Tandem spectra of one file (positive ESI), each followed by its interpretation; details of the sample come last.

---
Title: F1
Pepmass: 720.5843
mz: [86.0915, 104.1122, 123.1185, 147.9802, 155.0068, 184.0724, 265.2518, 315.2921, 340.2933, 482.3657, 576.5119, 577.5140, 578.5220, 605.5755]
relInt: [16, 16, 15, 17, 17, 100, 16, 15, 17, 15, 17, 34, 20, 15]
label: [null, null, null, "C3H3NO4P+", null, null, "C18H33O+", null, null, null, "C33H71NO4P+", "C37H69O4+", "C33H73NO4P+", null]
Call: A weak lead: PC O-32:0, C40H82NO7P, [M+H]+. A better scan would help confirm this. Estimated probability 0.51. It comes off at 458 s.

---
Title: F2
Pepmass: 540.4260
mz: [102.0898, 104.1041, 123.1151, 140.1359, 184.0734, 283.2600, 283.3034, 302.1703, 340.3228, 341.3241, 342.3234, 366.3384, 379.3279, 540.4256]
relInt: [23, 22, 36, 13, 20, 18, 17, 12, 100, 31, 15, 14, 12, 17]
label: ["C5H12NO+", null, "C9H15+", null, null, "C18H35O2+", null, null, "C21H42NO2+", null, null, "C23H44NO2+", null, "precursor"]
Call: Tentative composition C31H58NO6+. Estimated probability 0.57. It comes off at 468 s.

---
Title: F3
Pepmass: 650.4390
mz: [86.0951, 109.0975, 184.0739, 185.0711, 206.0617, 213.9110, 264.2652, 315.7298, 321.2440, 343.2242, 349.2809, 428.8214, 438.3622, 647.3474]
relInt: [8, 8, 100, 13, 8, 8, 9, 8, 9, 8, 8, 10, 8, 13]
label: ["C5H12N+", null, null, null, null, null, null, null, null, null, null, null, null, null]
Call: A weak lead: PC 25:1;O, C33H64NO9P, [M+H]+. Estimated probability 0.67. It comes off at 469 s.

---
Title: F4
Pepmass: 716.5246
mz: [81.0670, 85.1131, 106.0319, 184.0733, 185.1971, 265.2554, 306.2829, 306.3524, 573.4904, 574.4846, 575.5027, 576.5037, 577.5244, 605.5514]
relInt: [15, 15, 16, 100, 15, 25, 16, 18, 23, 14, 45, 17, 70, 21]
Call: Tentative composition C39H75NO8P+. It comes off at 486 s.

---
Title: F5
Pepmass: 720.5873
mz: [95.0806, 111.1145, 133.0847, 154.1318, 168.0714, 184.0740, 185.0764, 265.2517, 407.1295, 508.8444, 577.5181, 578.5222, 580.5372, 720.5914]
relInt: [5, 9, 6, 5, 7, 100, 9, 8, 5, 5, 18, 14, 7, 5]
label: [null, null, null, null, null, null, null, "C18H33O+", null, null, "C37H69O4+", "C33H73NO4P+", null, "precursor"]
Call: Probably PC O-32:0, C40H82NO7P, as [M+H]+. Estimated probability 0.74. It comes off at 487 s.

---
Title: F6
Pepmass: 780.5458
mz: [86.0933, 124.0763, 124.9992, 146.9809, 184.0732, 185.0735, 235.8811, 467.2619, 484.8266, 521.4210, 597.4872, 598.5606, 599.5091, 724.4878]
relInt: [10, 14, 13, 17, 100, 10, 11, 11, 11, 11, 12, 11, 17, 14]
label: [null, "C7H10NO+", "C2H6O4P+", null, null, null, null, null, null, null, null, null, null, "C40H71NO8P+ (C4H8 lost)"]
Call: A weak lead: PC 36:5, C44H78NO8P, [M+H]+. A better scan would help confirm this. Estimated probability 0.66. It comes off at 488 s.

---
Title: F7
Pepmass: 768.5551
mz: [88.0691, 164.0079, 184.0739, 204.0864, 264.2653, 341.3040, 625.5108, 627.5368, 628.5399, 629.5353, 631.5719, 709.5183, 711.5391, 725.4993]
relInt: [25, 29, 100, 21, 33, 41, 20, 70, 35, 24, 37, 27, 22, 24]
label: [null, null, null, "C8H14NO5+", null, "C21H41O3+", null, "C41H71O4+", null, null, null, "C41H74O7P+ (C2H5NO lost)", null, null]
Call: Tentative composition C43H79NO8P+. Likely class: Glycerophospholipids. Estimated probability 0.81. It comes off at 489 s.

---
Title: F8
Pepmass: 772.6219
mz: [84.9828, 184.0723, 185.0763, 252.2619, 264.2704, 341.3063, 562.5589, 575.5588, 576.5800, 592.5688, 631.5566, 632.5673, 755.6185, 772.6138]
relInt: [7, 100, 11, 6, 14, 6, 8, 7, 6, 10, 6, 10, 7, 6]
label: [null, null, null, null, null, null, null, null, null, null, null, "C37H79NO4P+", null, "precursor"]
Call: Likely formula C44H86NO7P ([M+H]+, ion C44H87NO7P+). Likely class: Glycerophospholipids. Estimated probability 0.98. It comes off at 494 s.

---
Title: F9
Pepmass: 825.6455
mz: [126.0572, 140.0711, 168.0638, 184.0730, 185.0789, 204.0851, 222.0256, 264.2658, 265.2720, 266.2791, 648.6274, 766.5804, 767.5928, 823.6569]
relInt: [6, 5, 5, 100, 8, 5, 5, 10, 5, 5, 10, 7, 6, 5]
label: [null, "C7H10NO2+", "C8H10NO3+", null, null, null, null, "C18H34N+", null, null, "C42H82NO3+", null, "C45H84O7P+ (C2H6N2 lost)", null]
Call: Tentative composition C47H90N2O7P+. Estimated probability 0.74. It comes off at 495 s.

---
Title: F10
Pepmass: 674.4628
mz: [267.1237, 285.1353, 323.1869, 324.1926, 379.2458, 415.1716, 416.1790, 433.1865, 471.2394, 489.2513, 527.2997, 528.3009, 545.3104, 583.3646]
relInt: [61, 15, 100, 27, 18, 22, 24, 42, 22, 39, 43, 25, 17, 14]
label: ["C14H19O5+", null, null, null, "C22H35O5+", null, null, "C23H29O8+", null, null, null, null, "C31H45O8+", null]
Call: Tentative composition C39H64NO8+. Estimated probability 0.78. It comes off at 510 s.

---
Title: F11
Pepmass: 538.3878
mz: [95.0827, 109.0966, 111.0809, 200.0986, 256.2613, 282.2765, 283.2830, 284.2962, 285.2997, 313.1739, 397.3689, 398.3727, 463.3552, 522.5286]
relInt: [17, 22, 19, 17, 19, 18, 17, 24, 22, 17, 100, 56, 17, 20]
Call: Tentative composition C27H57NO7P+. It comes off at 524 s.

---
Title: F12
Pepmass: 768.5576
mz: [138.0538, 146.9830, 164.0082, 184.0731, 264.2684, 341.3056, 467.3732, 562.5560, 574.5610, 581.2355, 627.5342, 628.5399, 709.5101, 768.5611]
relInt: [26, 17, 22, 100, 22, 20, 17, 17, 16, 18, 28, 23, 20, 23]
label: ["C7H8NO2+", "C4H4O4P+", null, null, "C18H34N+", "C21H41O3+", "C28H51O5+", "C37H72NO2+", null, null, "C41H71O4+", "C37H75NO4P+", "C41H74O7P+ (C2H5NO lost)", null]
Call: Tentative composition C43H79NO8P+. Estimated probability 0.57. It comes off at 524 s.

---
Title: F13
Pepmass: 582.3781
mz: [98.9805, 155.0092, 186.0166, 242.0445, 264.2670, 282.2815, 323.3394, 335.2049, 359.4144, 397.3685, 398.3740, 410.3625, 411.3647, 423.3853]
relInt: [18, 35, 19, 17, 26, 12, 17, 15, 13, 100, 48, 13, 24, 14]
label: [null, "C3H8O5P+", null, null, "C18H34N+", null, null, null, null, "C25H49O3+", null, "C25H48NO3+", null, "C27H51O3+"]
Call: A weak lead: LPS 22:0, C28H56NO9P, [M+H]+. Estimated probability 0.57. It comes off at 528 s.

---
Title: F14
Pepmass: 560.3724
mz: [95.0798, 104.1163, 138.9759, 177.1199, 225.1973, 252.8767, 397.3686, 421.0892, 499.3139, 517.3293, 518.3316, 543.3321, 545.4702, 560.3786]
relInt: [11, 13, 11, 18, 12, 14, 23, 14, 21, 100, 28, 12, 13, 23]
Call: Composition C27H56NNaO7P+; not identified further. A better scan would help confirm this. It comes off at 531 s.

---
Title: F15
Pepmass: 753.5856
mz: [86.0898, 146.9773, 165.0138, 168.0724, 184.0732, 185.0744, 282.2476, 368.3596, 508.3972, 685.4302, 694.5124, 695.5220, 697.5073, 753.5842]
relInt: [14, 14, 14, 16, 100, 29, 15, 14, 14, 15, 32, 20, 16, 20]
label: [null, null, null, null, null, null, null, null, null, null, "C40H73NO6P+ (C3H9N lost)", null, null, "precursor"]
Call: Tentative composition C43H82N2O6P+. A better scan would help confirm this. Estimated probability 0.71. It comes off at 547 s.

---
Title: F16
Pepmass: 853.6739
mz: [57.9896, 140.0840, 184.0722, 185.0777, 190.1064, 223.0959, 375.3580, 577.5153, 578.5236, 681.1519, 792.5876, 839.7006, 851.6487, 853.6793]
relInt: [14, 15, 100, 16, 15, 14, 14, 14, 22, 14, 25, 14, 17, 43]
label: [null, null, null, null, "C8H16NO4+", "C12H15O4+", null, null, "C33H73NO4P+", null, null, null, null, "precursor"]
Call: Tentative composition C49H94N2O7P+. A better scan would help confirm this. Estimated probability 0.72. It comes off at 558 s.

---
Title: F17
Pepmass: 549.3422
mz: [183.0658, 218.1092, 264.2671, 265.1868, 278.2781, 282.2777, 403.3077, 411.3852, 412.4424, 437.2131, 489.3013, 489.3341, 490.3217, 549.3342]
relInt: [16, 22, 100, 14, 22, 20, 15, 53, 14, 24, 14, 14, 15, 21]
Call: Tentative composition C29H50NaO8+. This ion alone may not settle the call. Much of the strong signal is not assigned to this ion. It comes off at 562 s.

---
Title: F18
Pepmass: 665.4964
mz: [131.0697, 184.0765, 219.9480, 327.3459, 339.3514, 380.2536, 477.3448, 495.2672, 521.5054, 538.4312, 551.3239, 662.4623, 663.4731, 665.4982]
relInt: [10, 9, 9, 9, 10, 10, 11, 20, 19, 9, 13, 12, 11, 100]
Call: Tentative composition C35H71NO8P+. What was isolated is the M+1 isotope of that ion. It comes off at 569 s.

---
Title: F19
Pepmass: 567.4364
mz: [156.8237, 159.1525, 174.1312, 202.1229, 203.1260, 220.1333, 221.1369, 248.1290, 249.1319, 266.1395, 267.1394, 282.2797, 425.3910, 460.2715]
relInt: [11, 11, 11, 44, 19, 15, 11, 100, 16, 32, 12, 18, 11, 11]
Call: Candidate ion formulas, none certain: C32H59N2O6+ (80% of fragment height). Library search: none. It comes off at 591 s.

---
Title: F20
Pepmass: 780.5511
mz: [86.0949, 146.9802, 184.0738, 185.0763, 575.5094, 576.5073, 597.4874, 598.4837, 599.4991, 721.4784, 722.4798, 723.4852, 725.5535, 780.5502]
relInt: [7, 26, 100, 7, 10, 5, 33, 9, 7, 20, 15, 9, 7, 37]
label: ["C5H12N+", "C2H5NaO4P+", null, null, null, null, null, null, null, "C39H71NaO8P+ (C3H9N lost)", null, "C39H73NaO8P+ (C3H7N lost)", null, "precursor"]
Call: Tentative composition C42H80NNaO8P+. Likely class: Glycerophospholipids. Estimated probability 0.62. It comes off at 603 s.

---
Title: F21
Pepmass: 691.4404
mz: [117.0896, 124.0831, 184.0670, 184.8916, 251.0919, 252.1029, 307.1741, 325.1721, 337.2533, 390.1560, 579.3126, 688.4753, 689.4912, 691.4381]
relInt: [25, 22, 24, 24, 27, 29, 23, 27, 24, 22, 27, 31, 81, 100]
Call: Tentative composition C37H64NaO10+. A better scan would help confirm this. It comes off at 611 s.

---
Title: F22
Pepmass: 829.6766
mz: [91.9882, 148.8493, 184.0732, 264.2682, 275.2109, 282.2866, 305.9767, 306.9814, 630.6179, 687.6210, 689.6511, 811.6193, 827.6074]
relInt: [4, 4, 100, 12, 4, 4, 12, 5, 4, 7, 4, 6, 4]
label: [null, null, null, "C18H34N+", null, null, null, null, "C42H80NO2+", null, null, null, null]
Call: Tentative composition C47H94N2O7P+. Estimated probability 0.74. It comes off at 612 s.

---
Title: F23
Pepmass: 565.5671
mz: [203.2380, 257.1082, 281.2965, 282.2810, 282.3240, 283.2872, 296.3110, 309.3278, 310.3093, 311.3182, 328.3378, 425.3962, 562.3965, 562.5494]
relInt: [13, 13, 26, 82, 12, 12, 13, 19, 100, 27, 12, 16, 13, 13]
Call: Tentative composition C36H73N2O2+. It comes off at 618 s.

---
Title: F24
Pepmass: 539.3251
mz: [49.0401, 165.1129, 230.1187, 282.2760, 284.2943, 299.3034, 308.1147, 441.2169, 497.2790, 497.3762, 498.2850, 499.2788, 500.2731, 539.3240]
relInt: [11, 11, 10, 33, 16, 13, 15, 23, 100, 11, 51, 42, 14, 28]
label: [null, null, null, null, null, null, null, "C24H35NaO4P+ (C7H14 lost)", "C28H43NaO4P+ (C3H6 lost)", null, null, null, null, "precursor"]
Call: Tentative composition C31H49NaO4P+. This ion alone may not settle the call. Estimated probability 0.68. It comes off at 621 s.

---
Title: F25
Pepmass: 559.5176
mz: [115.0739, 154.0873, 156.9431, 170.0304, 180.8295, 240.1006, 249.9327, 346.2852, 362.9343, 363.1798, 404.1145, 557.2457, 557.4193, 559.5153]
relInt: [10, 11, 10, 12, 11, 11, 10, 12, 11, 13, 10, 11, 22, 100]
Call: Tentative composition C34H68N2NaO2+. This ion alone may not settle the call. It comes off at 624 s.

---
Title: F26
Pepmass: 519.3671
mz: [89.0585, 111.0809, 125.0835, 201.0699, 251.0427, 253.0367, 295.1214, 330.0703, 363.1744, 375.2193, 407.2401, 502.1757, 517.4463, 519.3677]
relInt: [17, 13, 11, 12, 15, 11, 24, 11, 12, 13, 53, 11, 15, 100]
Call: Tentative composition C29H52NaO6+. A better scan would help confirm this. It comes off at 627 s.

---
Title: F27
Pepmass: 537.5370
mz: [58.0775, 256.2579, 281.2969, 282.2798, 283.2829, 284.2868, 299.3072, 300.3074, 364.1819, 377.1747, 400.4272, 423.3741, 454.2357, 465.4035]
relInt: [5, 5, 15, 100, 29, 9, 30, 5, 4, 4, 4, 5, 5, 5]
label: [null, null, null, "C18H36NO+", null, null, "C18H39N2O+", null, null, null, null, null, null, null]
Call: Likely formula C34H68N2O2 ([M+H]+, ion C34H69N2O2+). A better scan would help confirm this. Estimated probability 0.70. It comes off at 630 s.
Candidates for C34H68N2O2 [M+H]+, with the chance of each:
N-[2-(hexadecanoylamino)ethyl]hexadecanamide, CCCCCCCCCCCCCCCC(=O)NCCNC(=O)CCCCCCCCCCCCCCC: 0.24
2-hexyl-N-[2-(2-hexyldecanoylamino)ethyl]decanamide, CCCCCCCCC(CCCCCC)C(=O)NCCNC(=O)C(CCCCCC)CCCCCCCC: 0.03
none of these: 0.73

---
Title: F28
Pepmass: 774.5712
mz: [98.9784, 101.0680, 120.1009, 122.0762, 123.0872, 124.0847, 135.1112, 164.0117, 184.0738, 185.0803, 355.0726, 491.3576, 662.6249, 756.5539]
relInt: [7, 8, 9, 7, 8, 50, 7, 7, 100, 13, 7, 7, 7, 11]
label: [null, null, "C5H14NO2+", null, null, null, null, null, null, "C9H13O4+", null, null, null, "C42H79NO8P+ (H2O lost)"]
Call: A weak lead: PC 34:2;O, C42H80NO9P, [M+H]+. A better scan would help confirm this. Estimated probability 0.60. It comes off at 635 s.

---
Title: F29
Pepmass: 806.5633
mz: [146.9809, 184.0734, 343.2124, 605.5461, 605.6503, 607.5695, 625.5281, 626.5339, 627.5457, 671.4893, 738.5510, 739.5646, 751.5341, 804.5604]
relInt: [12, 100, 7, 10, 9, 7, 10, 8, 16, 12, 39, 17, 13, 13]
label: [null, null, null, "C39H73O4+", null, null, null, null, null, null, null, "C43H80O7P+ (C3HNO lost)", null, null]
Call: Tentative composition C46H81NO8P+. Estimated probability 0.53. It comes off at 639 s.

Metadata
Study organism: Homo sapiens
Mass spectrometer: maXis
Preparation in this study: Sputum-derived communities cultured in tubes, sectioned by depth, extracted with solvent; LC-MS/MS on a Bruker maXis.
Material: sputum culture section
Study: 3D WinCF Tubes
Keywords: cystic fibrosis
Accession: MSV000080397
